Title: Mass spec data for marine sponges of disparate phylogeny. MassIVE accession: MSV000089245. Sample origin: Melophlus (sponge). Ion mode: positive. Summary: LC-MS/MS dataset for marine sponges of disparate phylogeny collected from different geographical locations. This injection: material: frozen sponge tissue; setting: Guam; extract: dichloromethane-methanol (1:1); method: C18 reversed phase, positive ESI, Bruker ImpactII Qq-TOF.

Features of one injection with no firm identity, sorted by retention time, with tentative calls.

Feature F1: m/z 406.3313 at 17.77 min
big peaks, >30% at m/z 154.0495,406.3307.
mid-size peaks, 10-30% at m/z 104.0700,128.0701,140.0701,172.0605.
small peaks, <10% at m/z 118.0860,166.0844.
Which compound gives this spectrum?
Small ions: 154.0495 C7H8NO3+, 118.0860 C5H12NO2+, 104.0700 C4H10NO2+.

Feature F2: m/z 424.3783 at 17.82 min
big peaks, >30% at m/z 104.0705 [C4H10NO2+].
mid-size peaks, 10-30% at m/z 118.0860 [C5H12NO2+],424.3785 [precursor].
small peaks, <10% at m/z 105.0735,392.3524,421.3485,422.3514.
Best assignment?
Tentative composition C26H50NO3+.

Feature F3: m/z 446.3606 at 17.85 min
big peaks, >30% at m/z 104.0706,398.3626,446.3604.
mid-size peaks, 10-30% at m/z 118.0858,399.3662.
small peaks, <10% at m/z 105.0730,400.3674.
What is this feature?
Ranked ion formulas (unconfirmed): C28H48NO3+, score 0.78. If right, neutral C28H47NO3, [M+H]+. Under C28H48NO3+: main product ions: 118.0858 C5H12NO2+, 104.0706 C4H10NO2+.

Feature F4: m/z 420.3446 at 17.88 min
big peaks, >30% at m/z 104.0706 [C4H10NO2+],118.0860 [C5H12NO2+],420.3443 [precursor].
mid-size peaks, 10-30% at m/z 149.0231.
small peaks, <10% at m/z 376.2595,392.3513.
Identity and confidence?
Likely formula C24H47NO3 ([M+Na]+, ion C24H47NNaO3+). Class: Carboxylic acids and derivatives. Another ion of the same compound would help confirm this.

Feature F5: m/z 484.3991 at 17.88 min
big peaks, >30% at m/z 118.0860 [C5H12NO2+],392.3519 [C25H46NO2+ (C3H8O3 lost)],424.3784 [C26H50NO3+ (C2H4O2 lost)].
mid-size peaks, 10-30% at m/z 425.3821,484.3996 [precursor].
small peaks, <10% at m/z 104.0707 [C4H10NO2+],119.0884,307.2989 [C21H39O+],393.3534.
What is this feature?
Tentative composition C28H54NO5+. Class: Carboxylic acids and derivatives.

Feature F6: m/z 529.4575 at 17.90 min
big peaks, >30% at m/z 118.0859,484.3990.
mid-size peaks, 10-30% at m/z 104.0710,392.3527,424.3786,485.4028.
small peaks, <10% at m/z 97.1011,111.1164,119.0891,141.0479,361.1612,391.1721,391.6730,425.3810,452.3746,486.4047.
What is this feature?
Precursor loses C2H7N to 484.3990. Small ions: 118.0859 C5H12NO2+, 104.0710 C4H10NO2+, 97.1011 C7H13+. Ranked ion formulas (unconfirmed): C30H61N2O5+, score 0.23.

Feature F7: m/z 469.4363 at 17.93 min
big peaks, >30% at m/z 118.0860 [C5H12NO2+],424.3782 [C26H50NO3+ (C2H7N lost)].
mid-size peaks, 10-30% at m/z 104.0708 [C4H10NO2+],425.3818.
small peaks, <10% at m/z 119.0891,392.3515,426.3878.
Which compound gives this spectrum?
Tentative composition C28H57N2O3+.

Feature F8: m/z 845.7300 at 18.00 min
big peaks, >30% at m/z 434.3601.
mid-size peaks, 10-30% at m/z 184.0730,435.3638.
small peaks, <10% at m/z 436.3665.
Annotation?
Tentative composition C50H98N2NaO6+. Another ion of the same compound would help confirm this.

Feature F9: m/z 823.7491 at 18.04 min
big peaks, >30% at m/z 104.0704 [C4H10NO2+],412.3777 [C25H50NO3+].
mid-size peaks, 10-30% at m/z 118.0859 [C5H12NO2+],413.3811.
small peaks, <10% at m/z 105.0735,184.0729,380.3520,414.3842.
Best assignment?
Tentative composition C50H99N2O6+. Another ion of the same compound would help confirm this.

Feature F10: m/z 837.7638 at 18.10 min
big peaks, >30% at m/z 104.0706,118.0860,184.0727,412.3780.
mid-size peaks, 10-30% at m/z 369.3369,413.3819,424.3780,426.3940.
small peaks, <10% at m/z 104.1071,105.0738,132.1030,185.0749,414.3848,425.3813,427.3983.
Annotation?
Small ions: 118.0860 C5H12NO2+, 104.1071 C5H14NO+, 104.0706 C4H10NO2+.

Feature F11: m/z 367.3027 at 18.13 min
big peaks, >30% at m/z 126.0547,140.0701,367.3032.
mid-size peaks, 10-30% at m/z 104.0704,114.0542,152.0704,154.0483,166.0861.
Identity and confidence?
Small ions: 152.0704 C8H10NO2+, 126.0547 C6H8NO2+, 114.0542 C5H8NO2+, 104.0704 C4H10NO2+.

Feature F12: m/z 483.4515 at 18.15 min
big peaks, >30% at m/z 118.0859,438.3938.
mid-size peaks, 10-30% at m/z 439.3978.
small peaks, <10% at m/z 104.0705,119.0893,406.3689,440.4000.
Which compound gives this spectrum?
Precursor loses C2H7N to 438.3938. Small ions: 118.0859 C5H12NO2+. Ranked ion formulas (unconfirmed): C29H59N2O3+, score 0.41.

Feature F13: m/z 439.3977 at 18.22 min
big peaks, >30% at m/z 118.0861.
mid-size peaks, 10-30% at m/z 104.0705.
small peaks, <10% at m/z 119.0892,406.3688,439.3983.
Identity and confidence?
Small ions: 118.0861 C5H12NO2+, 104.0705 C4H10NO2+.

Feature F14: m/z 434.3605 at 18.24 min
big peaks, >30% at m/z 434.3603 [precursor].
mid-size peaks, 10-30% at m/z 118.0861 [C5H12NO2+].
small peaks, <10% at m/z 104.0706 [C4H10NO2+].
Annotation?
Likely formula C25H49NO3 ([M+Na]+, ion C25H49NNaO3+). Class: Carboxylic acids and derivatives. Another ion of the same compound would help confirm this.

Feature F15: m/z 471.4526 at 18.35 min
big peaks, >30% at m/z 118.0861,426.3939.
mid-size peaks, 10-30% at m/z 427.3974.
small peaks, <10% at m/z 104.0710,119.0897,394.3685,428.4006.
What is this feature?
Precursor loses C2H7N to 426.3939. Small ions: 118.0861 C5H12NO2+. Ranked ion formulas (unconfirmed): C28H59N2O3+, score 0.14.

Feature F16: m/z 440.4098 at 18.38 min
big peaks, >30% at m/z 104.0706 [C4H10NO2+].
mid-size peaks, 10-30% at m/z 118.0859 [C5H12NO2+],440.4100 [precursor].
small peaks, <10% at m/z 105.0737,438.3939.
Annotation?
Likely formula C27H53NO3 ([M+H]+, ion C27H54NO3+). Class: Carboxylic acids and derivatives.
